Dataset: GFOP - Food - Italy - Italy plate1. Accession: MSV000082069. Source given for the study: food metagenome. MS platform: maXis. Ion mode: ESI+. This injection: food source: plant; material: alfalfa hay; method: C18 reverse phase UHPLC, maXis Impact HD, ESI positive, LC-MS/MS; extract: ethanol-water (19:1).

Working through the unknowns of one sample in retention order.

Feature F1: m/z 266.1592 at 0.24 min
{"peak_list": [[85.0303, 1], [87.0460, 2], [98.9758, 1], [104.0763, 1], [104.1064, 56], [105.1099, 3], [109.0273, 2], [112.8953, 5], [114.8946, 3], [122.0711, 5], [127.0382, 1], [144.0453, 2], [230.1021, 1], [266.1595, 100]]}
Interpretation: Tentative composition C11H24NO6+. The call may need more than this one scan.

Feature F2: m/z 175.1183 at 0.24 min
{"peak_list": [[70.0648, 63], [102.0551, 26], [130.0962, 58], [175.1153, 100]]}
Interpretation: Tentatively Arginine, NC(N)=NCCCC(N)C(=O)O (C6H14N4O2, [M+H]+). Likely class: Carboxylic acids and derivatives.
Possible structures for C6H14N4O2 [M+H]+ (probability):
- Arginine, NC(N)=NCCCC(N)C(=O)O (0.58)
- 2-amino-4-[(2-amino-2-iminoethyl)amino]butanoic acid, N=C(N)CNCCC(N)C(=O)O (0.19)
- none of these (0.23)
Peak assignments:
- 70.0648 C4H8N+ (C2H7N3O2 lost)
- 102.0551 C4H8NO2+ (C2H7N3 lost)
- 130.0962 C5H12N3O+ (CH3NO lost)

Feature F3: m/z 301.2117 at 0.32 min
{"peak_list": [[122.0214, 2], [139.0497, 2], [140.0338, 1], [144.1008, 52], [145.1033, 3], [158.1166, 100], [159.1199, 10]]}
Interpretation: Tentative composition C15H29N2O4+.
Peak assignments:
- 144.1008 C7H14NO2+ (C8H15NO2 lost)
- 158.1166 C8H16NO2+ (C7H13NO2 lost)

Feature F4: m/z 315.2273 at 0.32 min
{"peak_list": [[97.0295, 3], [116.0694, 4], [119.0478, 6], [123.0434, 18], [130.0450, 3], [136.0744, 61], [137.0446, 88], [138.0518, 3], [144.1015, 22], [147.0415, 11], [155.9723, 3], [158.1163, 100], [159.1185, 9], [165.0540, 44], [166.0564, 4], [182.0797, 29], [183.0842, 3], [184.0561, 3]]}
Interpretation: Tentative composition C16H31N2O4+.
Peak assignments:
- 119.0478 C8H7O+ (C8H24N2O3 lost)
- 123.0434 C7H7O2+ (C9H24N2O2 lost)
- 136.0744 C8H10NO+ (C8H21NO3 lost)
- 144.1015 C7H14NO2+ (C9H17NO2 lost)
- 158.1163 C8H16NO2+ (C8H15NO2 lost)
- 165.0540 C9H9O3+ (C7H22N2O lost)

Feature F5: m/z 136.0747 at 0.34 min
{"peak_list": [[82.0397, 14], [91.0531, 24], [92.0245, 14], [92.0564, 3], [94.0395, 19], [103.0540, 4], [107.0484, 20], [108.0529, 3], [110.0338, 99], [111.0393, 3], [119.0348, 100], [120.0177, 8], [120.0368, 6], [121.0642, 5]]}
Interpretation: Composition C8H10NO+; not identified further. This scan alone may not settle the call. Some main peaks are unassigned, so the spectrum may be mixed.

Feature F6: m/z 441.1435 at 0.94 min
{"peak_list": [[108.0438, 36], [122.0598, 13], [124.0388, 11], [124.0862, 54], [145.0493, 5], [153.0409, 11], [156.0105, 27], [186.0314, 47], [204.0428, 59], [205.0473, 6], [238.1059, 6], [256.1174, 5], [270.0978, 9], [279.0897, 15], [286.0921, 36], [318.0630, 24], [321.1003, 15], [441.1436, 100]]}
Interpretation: Likely Cc1cc(C)nc(NS(=O)(=O)c2ccc(NC3OC(CO)C(O)C(O)C3O)cc2)n1 (C18H24N4O7S, [M+H]+). Likely class: Benzene and substituted derivatives.
Possible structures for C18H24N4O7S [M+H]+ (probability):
- Cc1cc(C)nc(NS(=O)(=O)c2ccc(NC3OC(CO)C(O)C(O)C3O)cc2)n1 (0.75)
- none of these (0.25)
Peak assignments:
- 108.0438 C6H6NO+
- 122.0598 C7H8NO+
- 124.0388 C6H6NO2+
- 124.0862 C6H10N3+
- 153.0409 C7H7NO3+•
- 156.0105 C6H6NO2S+
- 186.0314 C6H8N3O2S+
- 238.1059 C12H16NO4+
- 256.1174 C12H18NO5+ (C6H7N3O2S lost)
- 279.0897 C12H15N4O2S+ (C6H10O5 lost)
- 318.0630 C12H16NO7S+ (C6H9N3 lost)
- 321.1003 C14H17N4O3S+ (C4H8O4 lost)
- 441.1436 C18H25N4O7S+ precursor

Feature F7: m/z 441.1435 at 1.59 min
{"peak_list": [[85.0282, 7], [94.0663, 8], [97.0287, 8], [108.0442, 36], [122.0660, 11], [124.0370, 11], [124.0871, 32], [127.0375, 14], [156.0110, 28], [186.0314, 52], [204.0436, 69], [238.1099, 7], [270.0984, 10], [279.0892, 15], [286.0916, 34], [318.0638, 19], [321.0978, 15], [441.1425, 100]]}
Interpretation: Likely Cc1cc(C)nc(NS(=O)(=O)c2ccc(NC3OC(CO)C(O)C(O)C3O)cc2)n1 (C18H24N4O7S, [M+H]+). Likely class: Benzene and substituted derivatives.
Possible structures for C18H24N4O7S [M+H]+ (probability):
- Cc1cc(C)nc(NS(=O)(=O)c2ccc(NC3OC(CO)C(O)C(O)C3O)cc2)n1 (0.74)
- none of these (0.26)
Peak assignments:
- 85.0282 C4H5O2+
- 97.0287 C5H5O2+
- 108.0442 C6H6NO+
- 124.0370 C4H4N4O+•
- 124.0871 C6H10N3+
- 127.0375 C6H7O3+
- 156.0110 C6H6NO2S+
- 186.0314 C6H8N3O2S+
- 238.1099 C9H20NO4S+
- 279.0892 C12H15N4O2S+ (C6H10O5 lost)
- 286.0916 C12H16NO7+ (C6H9N3S lost)
- 318.0638 C12H16NO7S+ (C6H9N3 lost)
- 441.1425 C18H25N4O7S+ precursor

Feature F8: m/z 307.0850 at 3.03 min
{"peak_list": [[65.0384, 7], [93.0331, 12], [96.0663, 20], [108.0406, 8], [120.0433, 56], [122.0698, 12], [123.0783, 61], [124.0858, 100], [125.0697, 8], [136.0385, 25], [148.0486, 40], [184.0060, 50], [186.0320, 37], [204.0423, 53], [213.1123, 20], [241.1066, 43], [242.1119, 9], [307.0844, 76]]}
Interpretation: Likely Cc1cc(C)nc(NS(=O)(=O)c2ccc(NC=O)cc2)n1 (C13H14N4O3S, [M+H]+). Likely class: Benzene and substituted derivatives.
Possible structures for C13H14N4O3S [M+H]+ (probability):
- Cc1cc(C)nc(NS(=O)(=O)c2ccc(NC=O)cc2)n1 (0.72)
- none of these (0.28)
Peak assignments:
- 65.0384 C5H5+
- 93.0331 C6H5O+
- 120.0433 C7H6NO+ (C6H9N3O2S lost)
- 122.0698 C6H8N3+ (C7H7NO3S lost)
- 123.0783 C6H9N3+•
- 124.0858 C6H10N3+ (C7H5NO3S lost)
- 125.0697 C6H9N2O+ (C7H6N2O2S lost)
- 136.0385 C7H6NO2+ (C6H9N3OS lost)
- 184.0060 C7H6NO3S+ (C6H9N3 lost)
- 186.0320 C6H8N3O2S+ (C7H7NO lost)
- 204.0423 C6H10N3O3S+ (C7H5N lost)
- 213.1123 C12H13N4+ (CH2O3S lost)
- 241.1066 C13H13N4O+ (H2O2S lost)
- 307.0844 C13H15N4O3S+ precursor
